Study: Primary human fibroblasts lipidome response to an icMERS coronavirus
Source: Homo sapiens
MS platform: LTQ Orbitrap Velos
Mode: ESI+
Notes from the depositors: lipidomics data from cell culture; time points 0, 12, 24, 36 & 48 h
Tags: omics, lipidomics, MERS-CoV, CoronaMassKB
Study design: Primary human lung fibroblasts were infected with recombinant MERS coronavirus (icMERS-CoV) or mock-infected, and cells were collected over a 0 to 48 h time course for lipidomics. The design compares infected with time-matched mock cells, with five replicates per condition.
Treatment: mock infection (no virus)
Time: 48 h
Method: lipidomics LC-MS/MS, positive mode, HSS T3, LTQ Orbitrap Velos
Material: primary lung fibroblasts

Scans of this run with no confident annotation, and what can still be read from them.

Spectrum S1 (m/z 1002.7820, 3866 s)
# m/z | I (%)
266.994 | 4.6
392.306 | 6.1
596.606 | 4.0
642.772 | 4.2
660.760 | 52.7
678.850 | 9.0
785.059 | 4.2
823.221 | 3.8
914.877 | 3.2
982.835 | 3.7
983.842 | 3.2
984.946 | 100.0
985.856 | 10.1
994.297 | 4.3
Best ion formula, uncertain: C56H108NO13+. This scan alone may not settle the call. Some main peaks are unassigned, so the spectrum may be mixed.

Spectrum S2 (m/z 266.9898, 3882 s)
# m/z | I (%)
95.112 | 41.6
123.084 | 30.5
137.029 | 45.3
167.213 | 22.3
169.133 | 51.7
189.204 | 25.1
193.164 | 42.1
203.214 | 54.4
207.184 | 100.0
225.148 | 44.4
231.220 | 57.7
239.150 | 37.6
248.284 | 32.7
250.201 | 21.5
Likely inorganic or metal-containing ion. This scan alone may not settle the call.

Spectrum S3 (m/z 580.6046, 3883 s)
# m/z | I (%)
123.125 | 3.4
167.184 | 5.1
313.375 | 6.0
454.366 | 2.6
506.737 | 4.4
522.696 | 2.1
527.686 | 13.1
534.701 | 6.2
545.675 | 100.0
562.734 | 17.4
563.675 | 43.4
Ion formula C38H78NO2+; adduct and structure open. This scan alone may not settle the call. Some main peaks are unassigned, so the spectrum may be mixed.

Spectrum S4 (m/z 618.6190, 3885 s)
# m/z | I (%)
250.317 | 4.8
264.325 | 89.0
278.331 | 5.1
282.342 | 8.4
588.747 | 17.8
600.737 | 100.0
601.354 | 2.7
Ion formula C41H80NO2+; adduct and structure open. This scan alone may not settle the call. Some main peaks are unassigned, so the spectrum may be mixed.

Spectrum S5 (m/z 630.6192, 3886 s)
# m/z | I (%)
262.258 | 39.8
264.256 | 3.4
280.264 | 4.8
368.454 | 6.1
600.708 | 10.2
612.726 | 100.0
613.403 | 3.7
Best ion formula, uncertain: C42H80NO2+. Some main peaks are unassigned, so the spectrum may be mixed.

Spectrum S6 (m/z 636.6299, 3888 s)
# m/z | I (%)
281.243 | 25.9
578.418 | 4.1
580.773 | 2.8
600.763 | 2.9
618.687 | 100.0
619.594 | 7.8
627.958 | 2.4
Best ion formula, uncertain: C41H82NO3+. This scan alone may not settle the call. Some main peaks are unassigned, so the spectrum may be mixed.

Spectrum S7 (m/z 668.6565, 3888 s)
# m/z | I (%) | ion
95.085 | 2.5 | 
252.269 | 4.9 | C17H34N+
264.269 | 35.9 | C18H34N+
265.253 | 12.4 | C18H33O+
282.280 | 55.3 | C18H36NO+
283.264 | 6.7 | C18H35O2+
300.290 | 55.3 | C18H38NO2+
311.295 | 7.9 | C20H39O2+
318.301 | 24.7 | C18H40NO3+
368.389 | 17.6 | C24H50NO+
632.636 | 19.8 | C42H82NO2+ loss of 2 H2O
650.646 | 100.0 | C42H84NO3+ loss of H2O
Probably Cer 42:0;O3, C42H85NO4, as [M+H]+.

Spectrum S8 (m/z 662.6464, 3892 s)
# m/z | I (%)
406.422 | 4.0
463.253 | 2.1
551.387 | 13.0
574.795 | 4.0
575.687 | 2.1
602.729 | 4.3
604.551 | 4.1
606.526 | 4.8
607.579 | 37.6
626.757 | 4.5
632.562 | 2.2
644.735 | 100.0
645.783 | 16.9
Likely inorganic or metal-containing ion.
